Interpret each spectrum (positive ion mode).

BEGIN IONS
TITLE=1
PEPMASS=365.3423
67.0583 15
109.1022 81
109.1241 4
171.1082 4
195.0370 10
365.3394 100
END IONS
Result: Tentative composition C24H45O2+. This ion alone may not settle the call. Retention 3.6 min.
Annotated peaks: 109.1022: C8H13+; 365.3394: C24H45O2+ precursor

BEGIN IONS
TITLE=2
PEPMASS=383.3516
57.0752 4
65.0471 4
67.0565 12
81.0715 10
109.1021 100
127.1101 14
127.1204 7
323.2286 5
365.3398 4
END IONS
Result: Low-mass fragments fit 109.1021 C8H13+. Candidate ion formulas, none certain: C24H47O3+ (score 0.90, explains 36%). If right, neutral C24H46O3, [M+H]+. Retention 3.7 min.

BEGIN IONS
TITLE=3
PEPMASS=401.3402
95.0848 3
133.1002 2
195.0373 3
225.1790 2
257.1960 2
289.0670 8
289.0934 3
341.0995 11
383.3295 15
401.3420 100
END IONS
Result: C27H45O2+; most likely C27H44O2 as [M+H]+. No structure assigned. Retention 3.8 min.

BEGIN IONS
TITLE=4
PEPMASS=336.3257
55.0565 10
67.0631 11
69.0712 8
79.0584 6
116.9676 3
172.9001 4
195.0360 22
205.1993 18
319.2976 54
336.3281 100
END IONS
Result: The ion is C22H42NO+. Retention 3.9 min.

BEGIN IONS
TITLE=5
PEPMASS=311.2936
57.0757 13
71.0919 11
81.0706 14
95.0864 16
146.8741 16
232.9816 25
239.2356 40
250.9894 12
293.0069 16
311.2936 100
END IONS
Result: The ion is C20H39O2+. This scan alone may not settle the call. Retention 3.9 min.

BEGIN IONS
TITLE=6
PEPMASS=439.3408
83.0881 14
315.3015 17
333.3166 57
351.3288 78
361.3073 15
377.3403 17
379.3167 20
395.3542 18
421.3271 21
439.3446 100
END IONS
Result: Tentative composition C26H47O5+. This scan alone may not settle the call. Retention 4.0 min.

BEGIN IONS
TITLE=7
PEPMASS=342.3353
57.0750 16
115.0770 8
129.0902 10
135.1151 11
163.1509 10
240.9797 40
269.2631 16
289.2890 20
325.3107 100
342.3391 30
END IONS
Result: Tentative composition C21H44NO2+. Retention 4.1 min.
Annotated peaks: 129.0902: C7H13O2+; 289.2890: C21H37+; 325.3107: C21H41O2+; 342.3391: C21H44NO2+ precursor

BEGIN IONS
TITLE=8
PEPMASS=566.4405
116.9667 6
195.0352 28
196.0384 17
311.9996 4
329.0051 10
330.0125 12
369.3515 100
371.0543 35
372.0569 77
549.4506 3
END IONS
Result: Tentative composition C33H60NO6+. This scan alone may not settle the call. Some main peaks are unassigned, so the spectrum may be mixed. Retention 4.2 min.

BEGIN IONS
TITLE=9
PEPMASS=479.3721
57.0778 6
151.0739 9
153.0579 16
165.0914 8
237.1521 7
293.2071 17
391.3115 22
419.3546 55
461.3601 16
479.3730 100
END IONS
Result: C29H51O5+; most likely C29H50O5 as [M+H]+. No structure assigned. This scan alone may not settle the call. Retention 4.2 min.
Annotated peaks: 165.0914: C10H13O2+; 419.3546: C27H47O3+; 461.3601: C29H49O4+; 479.3730: C29H51O5+ precursor

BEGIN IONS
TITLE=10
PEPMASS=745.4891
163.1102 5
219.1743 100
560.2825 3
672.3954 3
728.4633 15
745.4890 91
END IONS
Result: [M+NH4]+ of C44H61N3O6; best candidate, uncertain: CC(C)(C)c1cc(Cn2c(=O)n(Cc3cc(C(C)(C)C)c(O)c(C(C)(C)C)c3)c(=O)n(Cc3cc(C(C)(C)C)c(O)c(C(C)(C)C)c3)c2=O)ccc1O. Likely class: Benzene and substituted derivatives. Retention 4.2 min.
Annotated peaks: 219.1743: C15H23O+; 728.4633: C44H62N3O6+; 745.4890: C44H65N4O6+ precursor
Structure candidates for C44H61N3O6 [M+NH4]+, most likely first: CC(C)(C)c1cc(Cn2c(=O)n(Cc3cc(C(C)(C)C)c(O)c(C(C)(C)C)c3)c(=O)n(Cc3cc(C(C)(C)C)c(O)c(C(C)(C)C)c3)c2=O)ccc1O, p=67%; not listed, p=33%

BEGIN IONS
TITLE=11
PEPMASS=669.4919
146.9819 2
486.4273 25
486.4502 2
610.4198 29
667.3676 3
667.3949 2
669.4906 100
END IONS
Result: A weak lead: SM 30:1;O2, C35H71N2O6P, [M+Na]+. Retention 4.4 min.
Annotated peaks: 146.9819: C2H5NaO4P+; 486.4273: C30H57NNaO2+; 610.4198: C32H62NNaO6P+; 669.4906: C35H71N2NaO6P+ precursor

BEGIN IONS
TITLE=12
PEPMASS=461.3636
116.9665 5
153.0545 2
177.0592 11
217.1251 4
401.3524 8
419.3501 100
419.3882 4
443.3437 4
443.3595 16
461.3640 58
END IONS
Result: Tentative composition C29H49O4+. This scan alone may not settle the call. Retention 4.4 min.
Annotated peaks: 419.3501: C27H47O3+; 461.3640: C29H49O4+ precursor

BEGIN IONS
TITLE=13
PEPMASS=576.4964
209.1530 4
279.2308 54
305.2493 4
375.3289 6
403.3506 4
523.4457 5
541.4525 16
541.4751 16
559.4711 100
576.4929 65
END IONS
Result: Precursor loses NH3 to 559.4711. Candidate ion formulas, none certain: C36H66NO4+ (score 0.88, explains 63%). If right, neutral C36H62O4, [M+NH4]+. Under C36H66NO4+: fragments: 559.4711 C36H63O4+, 279.2308 C18H31O2+. Retention 4.4 min.

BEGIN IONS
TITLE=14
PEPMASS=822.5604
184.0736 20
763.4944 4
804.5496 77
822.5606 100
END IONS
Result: Probably PC 38:6;O, C46H80NO9P, as [M+H]+. Retention 4.4 min.
Annotated peaks: 184.0736: C5H15NO4P+; 763.4944: C43H72O9P+; 804.5496: C46H79NO8P+; 822.5606: C46H81NO9P+ precursor

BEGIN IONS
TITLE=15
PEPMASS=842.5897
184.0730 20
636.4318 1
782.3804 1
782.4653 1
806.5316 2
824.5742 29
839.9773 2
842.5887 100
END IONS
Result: Tentative composition C46H85NO10P+. This scan alone may not settle the call. Retention 4.5 min.

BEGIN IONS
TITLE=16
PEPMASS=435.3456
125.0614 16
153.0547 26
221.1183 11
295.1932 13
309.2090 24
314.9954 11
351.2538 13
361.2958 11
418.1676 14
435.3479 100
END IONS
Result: Tentative composition C27H47O4+. This scan alone may not settle the call. Retention 4.5 min.

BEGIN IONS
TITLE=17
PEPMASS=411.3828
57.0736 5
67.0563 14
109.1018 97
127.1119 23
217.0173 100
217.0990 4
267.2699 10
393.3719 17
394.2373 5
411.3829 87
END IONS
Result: Tentative composition C26H51O3+. Retention 4.6 min.
Annotated peaks: 109.1018: C8H13+; 127.1119: C8H15O+; 267.2699: C18H35O+; 393.3719: C26H49O2+; 411.3829: C26H51O3+ precursor

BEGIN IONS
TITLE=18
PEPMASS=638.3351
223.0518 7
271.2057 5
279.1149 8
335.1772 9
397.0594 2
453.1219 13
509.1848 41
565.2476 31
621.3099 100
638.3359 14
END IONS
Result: Tentative composition C33H54NO7P2+. Retention 4.7 min.
Annotated peaks: 223.0518: C11H12O3P+; 271.2057: C19H27O+; 279.1149: C15H20O3P+; 453.1219: C21H27O7P2+; 509.1848: C25H35O7P2+; 565.2476: C29H43O7P2+; 621.3099: C33H51O7P2+; 638.3359: C33H54NO7P2+ precursor
Structure candidates for C33H50O7P2 [M+NH4]+, most likely first: CC(C)(C)c1ccc(OP2OCC3(CO2)COP(=O)(Oc2ccc(C(C)(C)C)cc2C(C)(C)C)OC3)c(C(C)(C)C)c1, p=39%; not listed, p=61%

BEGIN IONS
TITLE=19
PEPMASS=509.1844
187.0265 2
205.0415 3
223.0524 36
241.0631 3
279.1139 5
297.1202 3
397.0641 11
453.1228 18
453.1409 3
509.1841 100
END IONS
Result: Likely metal adduct ion. Retention 4.7 min.

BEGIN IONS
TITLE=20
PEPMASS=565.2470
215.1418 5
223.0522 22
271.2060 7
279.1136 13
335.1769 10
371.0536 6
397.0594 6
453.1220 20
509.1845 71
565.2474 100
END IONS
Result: Tentative composition C29H43O7P2+. Retention 4.7 min.
Annotated peaks: 215.1418: C15H19O+; 223.0522: C11H12O3P+; 271.2060: C19H27O+; 397.0594: C17H19O7P2+; 453.1220: C21H27O7P2+; 509.1845: C25H35O7P2+; 565.2474: C29H43O7P2+ precursor

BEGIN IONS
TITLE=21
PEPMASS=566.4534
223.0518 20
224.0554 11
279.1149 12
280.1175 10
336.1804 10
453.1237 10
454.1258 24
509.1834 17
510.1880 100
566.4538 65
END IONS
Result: Tentative composition C30H65NO6P+. Retention 4.7 min.

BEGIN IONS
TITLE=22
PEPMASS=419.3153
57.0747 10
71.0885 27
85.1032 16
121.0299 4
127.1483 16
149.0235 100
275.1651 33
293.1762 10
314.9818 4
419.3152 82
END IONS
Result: C26H43O4+; most likely C26H42O4 as [M+H]+. No structure assigned. Likely class: Benzene and substituted derivatives. This scan alone may not settle the call. Retention 4.9 min.
Annotated peaks: 127.1483: C9H19+; 149.0235: C8H5O3+; 275.1651: C17H23O3+; 293.1762: C17H25O4+; 419.3152: C26H43O4+ precursor
Structure candidates for C26H42O4 [M+H]+, most likely first: Diisononyl phthalate, CC(C)CCCCCCOC(=O)c1ccccc1C(=O)OCCCCCCC(C)C, p=27%; Dinonyl phthalate, CCCCCCCCCOC(=O)c1ccccc1C(=O)OCCCCCCCCC, p=5%; bis(2,6-dimethylheptan-2-yl) benzene-1,2-dicarboxylate, CC(C)CCCC(C)(C)OC(=O)c1ccccc1C(=O)OC(C)(C)CCCC(C)C, p=4%; Octyl decyl phthalate, CCCCCCCCCCOC(=O)c1ccccc1C(=O)OCCCCCCCC, p=4%; bis(2,6-dimethylheptan-2-yl) benzene-1,4-dicarboxylate, CC(C)CCCC(C)(C)OC(=O)c1ccc(C(=O)OC(C)(C)CCCC(C)C)cc1, p=3%; not listed, p=57%

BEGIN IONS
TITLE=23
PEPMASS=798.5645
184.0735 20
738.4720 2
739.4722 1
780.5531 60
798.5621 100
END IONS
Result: C44H81NO9P+; most likely C44H80NO9P as [M+H]+. No structure assigned. Likely class: Glycerophospholipids. Retention 4.9 min.
Annotated peaks: 184.0735: C5H15NO4P+; 780.5531: C44H79NO8P+; 798.5621: C44H81NO9P+ precursor

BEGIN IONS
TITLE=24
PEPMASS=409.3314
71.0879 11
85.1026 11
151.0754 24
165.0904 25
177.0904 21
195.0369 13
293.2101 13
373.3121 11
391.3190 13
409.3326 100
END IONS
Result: Tentative composition C25H45O4+. This scan alone may not settle the call. Retention 4.9 min.
Annotated peaks: 151.0754: C9H11O2+; 165.0904: C10H13O2+; 177.0904: C11H13O2+; 293.2101: C18H29O3+; 373.3121: C25H41O2+; 391.3190: C25H43O3+; 409.3326: C25H45O4+ precursor

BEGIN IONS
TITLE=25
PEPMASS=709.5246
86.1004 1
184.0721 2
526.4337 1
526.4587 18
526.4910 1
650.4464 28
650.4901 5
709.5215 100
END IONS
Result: Tentative composition C38H75N2NaO6P+. Retention 5.0 min.

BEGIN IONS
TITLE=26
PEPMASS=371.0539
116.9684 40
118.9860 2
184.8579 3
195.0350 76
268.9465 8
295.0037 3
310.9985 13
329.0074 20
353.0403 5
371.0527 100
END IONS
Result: Likely metal adduct ion. Retention 5.0 min.

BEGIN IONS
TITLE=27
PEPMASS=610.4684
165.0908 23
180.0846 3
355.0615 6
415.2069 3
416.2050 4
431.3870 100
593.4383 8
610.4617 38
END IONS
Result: Tentatively Cc1c(C)c2c(c(C)c1OC1OC(CO)C(O)C(O)C1O)CCC(C)(CCCC(C)CCCC(C)CCCC(C)C)O2 or a related isomer (C35H60O7, [M+NH4]+). Likely class: Prenol lipids. Retention 5.0 min.
Annotated peaks: 165.0908: C10H13O2+; 431.3870: C29H51O2+; 593.4383: C35H61O7+; 610.4617: C35H64NO7+ precursor
Structure candidates for C35H60O7 [M+NH4]+, most likely first: Cc1c(C)c2c(c(C)c1OC1OC(CO)C(O)C(O)C1O)CCC(C)(CCCC(C)CCCC(C)CCCC(C)C)O2, p=68%; Cc1c(C)c2c(c(C)c1OC1OC(C(O)CO)C(O)C1O)CCC(C)(CCCC(C)CCCC(C)CCCC(C)C)O2, p=5%; not listed, p=27%

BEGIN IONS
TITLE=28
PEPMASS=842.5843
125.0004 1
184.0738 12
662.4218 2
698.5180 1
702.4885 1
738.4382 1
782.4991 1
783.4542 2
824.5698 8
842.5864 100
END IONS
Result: Tentative composition C46H85NO10P+. This scan alone may not settle the call. Retention 5.0 min.
Annotated peaks: 125.0004: C2H6O4P+; 184.0738: C5H15NO4P+; 702.4885: C38H71O9P+•; 842.5864: C46H85NO10P+ precursor

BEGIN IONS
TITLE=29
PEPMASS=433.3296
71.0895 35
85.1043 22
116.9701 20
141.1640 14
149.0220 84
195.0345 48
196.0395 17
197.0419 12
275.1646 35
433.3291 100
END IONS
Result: The ion is C27H45O4+. This scan alone may not settle the call. Retention 5.1 min.

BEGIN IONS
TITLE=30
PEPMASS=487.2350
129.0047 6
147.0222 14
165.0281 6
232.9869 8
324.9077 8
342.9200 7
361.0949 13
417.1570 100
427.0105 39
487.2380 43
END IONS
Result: C24H41O6P2+; most likely C24H40O6P2 as [M+H]+. No structure assigned. This scan alone may not settle the call. Retention 5.1 min.
Annotated peaks: 361.0949: C15H23O6P2+; 417.1570: C19H31O6P2+; 487.2380: C24H41O6P2+ precursor
Structure candidates for C24H40O6P2 [M+H]+, most likely first: CC(C)(C)COP1OCC2(CO1)COP(Oc1ccc(C(C)(C)C)cc1C(C)(C)C)OC2 (in silico), p=15%; not listed, p=85%

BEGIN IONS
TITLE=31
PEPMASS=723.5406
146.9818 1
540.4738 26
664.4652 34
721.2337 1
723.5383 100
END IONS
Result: A weak lead: SM 34:2;O2, C39H77N2O6P, [M+Na]+. Retention 5.3 min.
Annotated peaks: 664.4652: C36H68NNaO6P+; 723.5383: C39H77N2NaO6P+ precursor

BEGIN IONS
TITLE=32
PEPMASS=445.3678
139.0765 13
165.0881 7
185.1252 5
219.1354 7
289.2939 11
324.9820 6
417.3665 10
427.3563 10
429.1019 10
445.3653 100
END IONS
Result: Tentative composition C29H49O3+. Retention 5.5 min.

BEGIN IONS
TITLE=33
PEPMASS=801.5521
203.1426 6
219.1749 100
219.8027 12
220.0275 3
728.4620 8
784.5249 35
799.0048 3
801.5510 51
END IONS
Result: [M+NH4]+ of C48H69N3O6; best candidate, uncertain: Irganox 3114, CC(C)(C)c1cc(Cn2c(=O)n(Cc3cc(C(C)(C)C)c(O)c(C(C)(C)C)c3)c(=O)n(Cc3cc(C(C)(C)C)c(O)c(C(C)(C)C)c3)c2=O)cc(C(C)(C)C)c1O. Likely class: Benzene and substituted derivatives. Retention 5.6 min.
Annotated peaks: 203.1426: C14H19O+; 219.1749: C15H23O+; 728.4620: C44H62N3O6+; 784.5249: C48H70N3O6+; 801.5510: C48H73N4O6+ precursor
Structure candidates for C48H69N3O6 [M+NH4]+, most likely first: Irganox 3114, CC(C)(C)c1cc(Cn2c(=O)n(Cc3cc(C(C)(C)C)c(O)c(C(C)(C)C)c3)c(=O)n(Cc3cc(C(C)(C)C)c(O)c(C(C)(C)C)c3)c2=O)cc(C(C)(C)C)c1O, p=66%; not listed, p=34%

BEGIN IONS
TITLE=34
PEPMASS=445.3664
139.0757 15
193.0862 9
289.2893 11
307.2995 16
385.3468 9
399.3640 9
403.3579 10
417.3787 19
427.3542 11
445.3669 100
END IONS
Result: The ion is C29H49O3+. Retention 5.9 min.
Annotated peaks: 139.0757: C8H11O2+; 193.0862: C11H13O3+; 289.2893: C21H37+; 307.2995: C21H39O+; 385.3468: C27H45O+; 399.3640: C28H47O+; 403.3579: C27H47O2+; 445.3669: C29H49O3+ precursor

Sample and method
Organism listed for the study: Homo sapiens/Rattus norvegicus
Method: QTOF positive mode
Title: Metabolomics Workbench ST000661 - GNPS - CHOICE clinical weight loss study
